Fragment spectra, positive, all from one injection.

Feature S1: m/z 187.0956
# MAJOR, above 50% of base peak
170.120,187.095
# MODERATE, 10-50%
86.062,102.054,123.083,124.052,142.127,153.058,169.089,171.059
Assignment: Ion formula probably C9H15O4+. A better scan would help confirm this. Some main peaks are unassigned, so the spectrum may be mixed. RT = 135 s

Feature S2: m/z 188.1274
# MAJOR, above 50% of base peak
170.117 [C9H16NO2+ (H2O lost)]
# MODERATE, 10-50%
188.125
# MINOR, below 10%
95.088,99.023,123.081 [C8H11O+ (CH7NO2 lost)],125.104,141.093,151.072,170.151,171.086
Assignment: Ion formula probably C9H18NO3+. RT = 137 s.
Ranked candidates for C9H17NO3 [M+H]+: 30% Hyacinthacine A4, CC1CCC2C(O)C(O)C(CO)N12; 5% 2,2-bis(hydroxymethyl)-1-azabicyclo[2.2.2]octan-3-ol, OCC1(CO)C(O)C2CCN1CC2; 5% 8-methyl-2,3,5,6,7,8a-hexahydro-1H-indolizine-1,2,8-triol, CC1(O)CCCN2CC(O)C(O)C21; 60% something else

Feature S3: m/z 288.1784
# MAJOR, above 50% of base peak
242.173 [C13H24NO3+ (CH2O2 lost)],288.179 [C14H26NO5+ precursor]
# MODERATE, 10-50%
224.161,243.182
# MINOR, below 10%
206.151,214.181,225.152,244.147
Assignment: Likely formula C14H25NO5 ([M+H]+, ion C14H26NO5+). A better scan would help confirm this. RT = 137 s

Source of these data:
Species: Homo sapiens
Instrument: maXis
Extract: 80% methanol
Treatment: decomposition of donor body outdoors
Clinical group: deceased
Material: skin swab
Method: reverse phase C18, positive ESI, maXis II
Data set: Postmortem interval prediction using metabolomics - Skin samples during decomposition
